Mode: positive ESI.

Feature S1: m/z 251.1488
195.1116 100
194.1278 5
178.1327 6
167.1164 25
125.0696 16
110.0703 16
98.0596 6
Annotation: Likely formula C12H18N4O2 ([M+H]+, ion C12H19N4O2+). Likely class: Carboxylic acids and derivatives. Retention time: 28 s.
Annotated peaks: 195.1116 C10H15N2O2+ (loss of C2H4N2) | 194.1278 C10H16N3O+ (loss of C2H3NO) | 178.1327 C10H16N3+ (loss of C2H3NO2) | 167.1164 C9H15N2O+ (loss of C3H4N2O) | 125.0696 C6H9N2O+ (loss of C6H10N2O) | 110.0703 C5H8N3+ (loss of C7H11NO2) | 98.0596 C5H8NO+ (loss of C7H11N3O)
Possible structures for C12H18N4O2 [M+H]+ (probability): Cyclo(histidyl-leucyl), CC(C)CC1NC(=O)C(Cc2cnc[nH]2)NC1=O (0.37) | not listed (0.63)

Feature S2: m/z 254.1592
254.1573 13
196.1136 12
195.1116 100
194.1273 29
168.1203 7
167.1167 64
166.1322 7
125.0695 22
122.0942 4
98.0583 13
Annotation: Tentatively Verpacamide A, NC(N)=NCCCC1NC(=O)C2CCCN2C1=O or a related isomer (C11H19N5O2, [M+H]+). Likely class: Carboxylic acids and derivatives. Retention time: 25 s.
Annotated peaks: 254.1573 precursor | 195.1116 C10H15N2O2+ (loss of CH5N3) | 194.1273 C10H16N3O+ (loss of CH4N2O) | 167.1167 C9H15N2O+ (loss of C2H5N3O) | 166.1322 C9H16N3+ (loss of C2H4N2O2) | 125.0695 C6H9N2O+ (loss of C5H11N3O)
Possible structures for C11H19N5O2 [M+H]+ (probability): Verpacamide A, NC(N)=NCCCC1NC(=O)C2CCCN2C1=O (0.58) | not listed (0.42)

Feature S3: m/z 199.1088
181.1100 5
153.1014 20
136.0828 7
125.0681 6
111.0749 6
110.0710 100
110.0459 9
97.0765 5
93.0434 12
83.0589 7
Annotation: Likely formula C9H14N2O3 ([M+H]+, ion C9H15N2O3+). Retention time: 30 s.
Annotated peaks: 153.1014 C8H13N2O+ (loss of CH2O2) | 97.0765 C5H9N2+ (loss of C4H6O3) | 93.0434 C5H5N2+ (loss of C4H10O3) | 83.0589 C4H7N2+ (loss of C5H8O3)

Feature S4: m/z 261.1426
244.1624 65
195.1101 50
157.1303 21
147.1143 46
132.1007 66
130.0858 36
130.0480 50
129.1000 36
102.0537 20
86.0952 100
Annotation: Likely formula C11H20N2O5 ([M+H]+, ion C11H21N2O5+). Likely class: Carboxylic acids and derivatives. A better scan would help confirm this. Retention time: 25 s.
Annotated peaks: 195.1101 C10H15N2O2+ (loss of CH6O3) | 132.1007 C6H14NO2+ (loss of C5H7NO3) | 130.0858 C6H12NO2+ (loss of C5H9NO3) | 130.0480 C5H8NO3+ (loss of C6H13NO2) | 102.0537 C4H8NO2+ (loss of C7H13NO3) | 86.0952 C5H12N+ (loss of C6H9NO5)
Possible structures for C11H20N2O5 [M+H]+ (probability): 2-[[(4S)-4-amino-4-carboxybutanoyl]amino]hexanoic acid, CCCCC(NC(=O)CCC(N)C(=O)O)C(=O)O (0.11) | gamma-Glu-Ile, CCC(C)C(NC(=O)CCC(N)C(=O)O)C(=O)O (0.10) | gamma-Glutamylleucine, CC(C)CC(NC(=O)CCC(N)C(=O)O)C(=O)O (0.05) | Glu-Leu, CC(C)CC(NC(=O)C(N)CCC(=O)O)C(=O)O (0.04) | not listed (0.70)

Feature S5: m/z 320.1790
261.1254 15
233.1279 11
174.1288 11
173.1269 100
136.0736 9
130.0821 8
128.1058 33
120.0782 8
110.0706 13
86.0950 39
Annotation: Likely formula C13H25N3O6 ([M+H]+, ion C13H26N3O6+). A better scan would help confirm this. Retention time: 30 s.
Annotated peaks: 173.1269 C8H17N2O2+ (loss of C5H9NO4) | 136.0736 C8H10NO+ (loss of C5H16N2O5) | 128.1058 C7H14NO+ (loss of C6H12N2O5) | 110.0706 C5H8N3+ | 86.0950 C5H12N+

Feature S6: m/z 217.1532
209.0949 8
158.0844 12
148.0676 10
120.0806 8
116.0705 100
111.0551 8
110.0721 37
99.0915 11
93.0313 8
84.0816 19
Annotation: Candidate ion formulas, none certain: C10H21N2O3+, score 0.16. By mass alone: 116.0705 C5H10NO2+, 99.0915 C5H11N2+. Retention time: 29 s.

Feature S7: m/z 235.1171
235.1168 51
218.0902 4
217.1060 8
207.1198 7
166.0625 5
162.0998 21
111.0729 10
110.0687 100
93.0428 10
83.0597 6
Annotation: Ion formula C11H15N4O2+; adduct and structure open. A better scan would help confirm this. Much of the strong signal is not assigned to this ion. Retention time: 22 s.

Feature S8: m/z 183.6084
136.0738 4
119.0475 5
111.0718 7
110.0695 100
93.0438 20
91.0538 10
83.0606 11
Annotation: Unknown. Retention time: 30 s.

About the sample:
Organism or sample type: Staphylococcus aureus
Mass spectrometer: impact
Study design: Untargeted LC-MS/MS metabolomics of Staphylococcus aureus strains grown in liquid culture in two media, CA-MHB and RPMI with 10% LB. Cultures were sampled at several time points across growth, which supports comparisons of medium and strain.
Strain: D592
Time: 2.25 h
Medium: RPMI + 10% LB
Method: positive polarity, MS2
Study: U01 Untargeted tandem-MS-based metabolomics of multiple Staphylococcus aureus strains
